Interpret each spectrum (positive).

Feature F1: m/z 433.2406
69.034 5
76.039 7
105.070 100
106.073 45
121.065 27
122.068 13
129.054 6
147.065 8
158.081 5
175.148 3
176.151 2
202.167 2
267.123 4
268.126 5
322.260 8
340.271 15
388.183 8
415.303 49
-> By mass alone: 147.065 C6H11O4+, 129.054 C6H9O3+, 121.065 C8H9O+, 105.070 C8H9+, 76.039 C2H6NO2+, 69.034 C4H5O+. RT 13.8 min.

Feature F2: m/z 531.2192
59.024 5
86.096 1
92.078 2
184.073 17 C9H12O4+•
199.021 2
309.181 15 C19H26NaO2+
355.142 2
355.188 64 C20H28NaO4+
485.214 6 C25H34NaO8+ loss of CH2O2
531.220 100 C26H36NaO10+ precursor
-> C26H36NaO10+; most likely C26H36O10 as [M+Na]+. No structure assigned. Estimated probability 0.85. RT 13.8 min.

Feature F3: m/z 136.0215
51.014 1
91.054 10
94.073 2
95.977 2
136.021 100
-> Best ion formula, uncertain: C7H6NS+. RT 13.2 min.

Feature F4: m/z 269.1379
62.063 5
111.100 5
204.199 5
209.117 100 C12H17O3+ loss of C2H4O2
226.116 6
228.232 9
234.241 6
251.127 18 C14H19O4+ loss of H2O
-> [M+H]+ of C14H20O5; best candidate, uncertain: CCCCCc1oc(CCC(=O)O)c(C(=O)O)c1C. Estimated probability 0.55. RT 13.3 min.
Structure candidates for C14H20O5 [M+H]+, most likely first: CCCCCc1oc(CCC(=O)O)c(C(=O)O)c1C (0.55); other (0.45)

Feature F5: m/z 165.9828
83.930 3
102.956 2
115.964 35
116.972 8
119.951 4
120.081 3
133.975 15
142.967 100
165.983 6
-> Likely inorganic or metal-containing ion. Estimated probability 0.80. RT 13.3 min.

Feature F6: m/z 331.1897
59.049 2 C3H7O+
81.070 2 C6H9+
95.086 3 C7H11+
145.065 2 C10H9O+
159.080 3 C11H11O+
203.107 43 C13H15O2+
215.106 3 C14H15O2+
227.142 3 C16H19O+
243.138 3 C16H19O2+ loss of C4H8O2
245.154 2 C16H21O2+ loss of C4H6O2
267.174 9 C19H23O+ loss of CH2O2 + H2O
285.149 3 C18H21O3+ loss of C2H6O
285.184 24 C19H25O2+ loss of CH2O2
289.143 2 C17H21O4+ loss of C3H6
303.195 4 C19H27O3+ loss of CO
313.180 17 C20H25O3+ loss of H2O
314.222 5
331.190 100 C20H27O4+ precursor
-> Likely 15-Hydroxy-7-oxodehydroabietic acid, CC(C)(O)c1ccc2c(c1)C(=O)CC1C(C)(C(=O)O)CCCC21C or a close isomer (C20H26O4, [M+H]+). Class: Prenol lipids. Estimated probability 0.74. RT 13.5 min.
Structure candidates for C20H26O4 [M+H]+, most likely first: 15-Hydroxy-7-oxodehydroabietic acid, CC(C)(O)c1ccc2c(c1)C(=O)CC1C(C)(C(=O)O)CCCC21C (0.41); C=C1C(=O)C23CCC4C(C)(C(=O)O)CCCC4(C)C2=CCC1(O)C3 (0.04); other (0.55)

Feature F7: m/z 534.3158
86.096 14 C5H12N+
92.078 2
104.107 91 C5H14NO+
146.981 16 C2H5NaO4P+
184.073 4
351.249 15
475.243 100 C21H41NaO8P+ loss of C3H9N
534.316 28 C24H50NNaO8P+ precursor
-> A weak lead: LPC 16:0;O, C24H50NO8P, [M+Na]+. Estimated probability 0.96. RT 13.4 min.

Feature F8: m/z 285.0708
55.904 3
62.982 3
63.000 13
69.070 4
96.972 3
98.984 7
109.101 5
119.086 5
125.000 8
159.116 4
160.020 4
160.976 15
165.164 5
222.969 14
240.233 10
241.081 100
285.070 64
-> Tentative formulas, best first: C14H18ClO2S+ (score 0.25, explains 46%); C11H13N2O7+ (score 0.13, explains 34%). Losses from the precursor: CO2 to 241.081. RT 13.4 min.

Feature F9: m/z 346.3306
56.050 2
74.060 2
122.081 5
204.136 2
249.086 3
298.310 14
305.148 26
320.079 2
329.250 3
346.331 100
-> Best ion formula, uncertain: C20H44NO3+. RT 13.7 min.

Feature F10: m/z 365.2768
126.053 29 C4H9NNaO2+
141.018 7
161.132 100 C12H17+
240.231 10
262.214 31 C15H29NNaO+
307.271 36 C17H36N2NaO+ loss of C2H2O2
324.119 2
365.277 81 C19H38N2NaO3+ precursor
-> [M+Na]+ of C19H38N2O3; a weak lead is Lauramidopropyl betaine, CCCCCCCCCCCC(=O)NCCC[N+](C)(C)CC(=O)[O-] or something close to it. Class: Carboxylic acids and derivatives. Estimated probability 0.65. RT 13.5 min.
Structure candidates for C19H38N2O3 [M+Na]+, most likely first: Lauramidopropyl betaine, CCCCCCCCCCCC(=O)NCCC[N+](C)(C)CC(=O)[O-] (0.65); other (0.35)

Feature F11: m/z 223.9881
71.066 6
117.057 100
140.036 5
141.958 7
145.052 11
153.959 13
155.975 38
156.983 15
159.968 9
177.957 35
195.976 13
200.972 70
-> Likely inorganic or metal-containing ion. Estimated probability 0.65. RT 13.3 min.

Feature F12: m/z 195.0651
93.070 2 C7H9+
112.966 3
135.116 3
138.066 3
139.076 5 C8H11O2+ loss of C2O2
148.977 4
149.133 3
151.039 2
167.070 54 C9H11O3+ loss of CO
195.065 100 C10H11O4+ precursor
-> C10H11O4+; most likely C10H10O4 as [M+H]+. No structure assigned. Estimated probability 0.80. RT 13.2 min.
Structure candidates for C10H10O4 [M+H]+, most likely first: 8-ethyl-4,10-dioxatricyclo[5.2.1.02,6]dec-8-ene-3,5-dione, CCC1=CC2OC1C1C(=O)OC(=O)C21 (0.10); 5-hydroxy-6-methoxy-7-methyl-3H-1-benzofuran-2-one, COc1c(O)cc2c(c1C)OC(=O)C2 (0.04); 4,6-dimethoxy-1-benzofuran-3-one, COc1cc(OC)c2c(c1)OCC2=O (0.03); other (0.83)

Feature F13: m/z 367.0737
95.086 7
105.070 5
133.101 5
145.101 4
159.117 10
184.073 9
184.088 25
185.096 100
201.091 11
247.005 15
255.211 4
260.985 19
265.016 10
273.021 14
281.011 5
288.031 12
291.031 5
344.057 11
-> By mass alone: 159.117 C12H15+, 95.086 C7H11+. RT 13.7 min.

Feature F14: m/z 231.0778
57.070 27 C4H9+
58.065 6
91.054 4 C7H7+
95.085 2
126.064 2
128.980 2
170.201 2
175.015 100 C6H8O4P+ loss of C4H8
193.025 3
231.079 5 C10H16O4P+ precursor
-> C10H16O4P+; most likely C10H15O4P as [M+H]+. No structure assigned. Estimated probability 0.90. RT 13.6 min.
Structure candidates for C10H15O4P [M+H]+, most likely first: (4-tert-butylphenyl) dihydrogen phosphate, CC(C)(C)c1ccc(OP(=O)(O)O)cc1 (0.10); other (0.90)

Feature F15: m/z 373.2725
56.065 6
85.961 6
91.890 6
107.085 9 C8H11+
159.951 7
161.132 8 C12H17+
177.099 8
227.179 9 C17H23+
261.184 10
309.218 6
337.251 9 C24H33O+ loss of 2 H2O
355.263 100 C24H35O2+ loss of H2O
373.273 26 C24H37O3+ precursor
-> C24H37O3+; most likely C24H36O3 as [M+H]+. No structure assigned. Class: Steroids and steroid derivatives. Estimated probability 0.87. RT 13.1 min.

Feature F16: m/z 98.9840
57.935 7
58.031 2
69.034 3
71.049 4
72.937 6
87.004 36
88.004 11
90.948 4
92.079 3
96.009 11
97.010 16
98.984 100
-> Best ion formula, uncertain: H4O4P+. May be an in-source fragment. RT 13.5 min.

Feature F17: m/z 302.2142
69.070 9 C5H9+
81.070 20 C6H9+
83.085 13 C6H11+
95.085 26 C7H11+
97.101 13 C7H13+
107.085 8 C8H11+
109.101 33 C8H13+
119.085 11 C9H11+
123.117 15 C9H15+
133.101 14 C10H13+
137.096 9 C9H13O+
147.117 9 C11H15+
163.148 10 C12H19+
165.164 100 C12H21+
189.164 78 C14H21+
201.054 63
207.174 43 C14H23O+ loss of C2H9NOS
285.188 34 C16H29O2S+ loss of NH3
-> Best ion formula, uncertain: C16H32NO2S+. Estimated probability 0.81. RT 13.4 min.

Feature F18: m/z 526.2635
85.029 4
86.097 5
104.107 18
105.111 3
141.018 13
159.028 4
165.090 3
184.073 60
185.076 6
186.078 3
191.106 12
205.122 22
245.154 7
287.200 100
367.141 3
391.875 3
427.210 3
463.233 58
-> Tentative formulas, best first: C26H40NO10+ (score 0.78, explains 84%). Assuming C26H40NO10+: fragments: 463.233 C25H35O8+, 287.200 C19H27O2+, 245.154 C16H21O2+, 205.122 C13H17O2+, 191.106 C12H15O2+, 159.028 C6H7O5+, 141.018 C6H5O4+, 85.029 C4H5O2+. RT 13.8 min.

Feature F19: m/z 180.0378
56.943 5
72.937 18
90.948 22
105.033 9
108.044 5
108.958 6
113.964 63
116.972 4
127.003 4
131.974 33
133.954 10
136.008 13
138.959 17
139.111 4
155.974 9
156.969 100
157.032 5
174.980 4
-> Likely inorganic or metal-containing ion. Estimated probability 0.80. RT 13.3 min.

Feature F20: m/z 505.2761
104.107 4
184.073 19 C9H12O4+•
199.021 3
217.031 5 C6H10NaO7+
311.235 3
329.245 100 C20H34NaO2+
391.421 2
420.497 3
487.265 3
505.274 18 C26H42NaO8+ precursor
-> C26H42NaO8+; most likely C26H42O8 as [M+Na]+. No structure assigned. Estimated probability 0.87. RT 13.9 min.

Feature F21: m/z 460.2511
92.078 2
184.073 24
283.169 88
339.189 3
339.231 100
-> Best ion formula, uncertain: C20H39NNaO9+. Another ion of the same compound would help confirm this. RT 13.6 min.

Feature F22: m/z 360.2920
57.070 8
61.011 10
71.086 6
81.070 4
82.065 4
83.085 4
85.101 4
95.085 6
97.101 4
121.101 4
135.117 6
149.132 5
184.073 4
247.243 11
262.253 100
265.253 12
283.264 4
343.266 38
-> Tentative formulas, best first: C20H42NO2S+ (score 0.16, explains 97%). Losses from the precursor: NH3 to 343.266. By mass alone: 149.132 C11H17+, 135.117 C10H15+, 95.085 C7H11+, 71.086 C5H11+, 57.070 C4H9+. RT 13.8 min.

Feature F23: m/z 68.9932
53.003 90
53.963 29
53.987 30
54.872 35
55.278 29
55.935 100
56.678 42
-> Likely inorganic or metal-containing ion. Estimated probability 0.65. RT 13.4 min.

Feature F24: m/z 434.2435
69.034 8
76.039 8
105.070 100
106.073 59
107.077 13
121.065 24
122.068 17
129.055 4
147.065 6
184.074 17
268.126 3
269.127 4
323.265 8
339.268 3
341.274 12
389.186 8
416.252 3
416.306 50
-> By mass alone: 121.065 C8H9O+, 105.070 C8H9+, 76.039 C2H6NO2+, 69.034 C4H5O+. RT 13.8 min.

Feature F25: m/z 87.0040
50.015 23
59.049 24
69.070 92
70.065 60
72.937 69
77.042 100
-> No annotation. RT 13.7 min.

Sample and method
Source: Homo sapiens
Material: plasma (reference material SRM 1950)
Method: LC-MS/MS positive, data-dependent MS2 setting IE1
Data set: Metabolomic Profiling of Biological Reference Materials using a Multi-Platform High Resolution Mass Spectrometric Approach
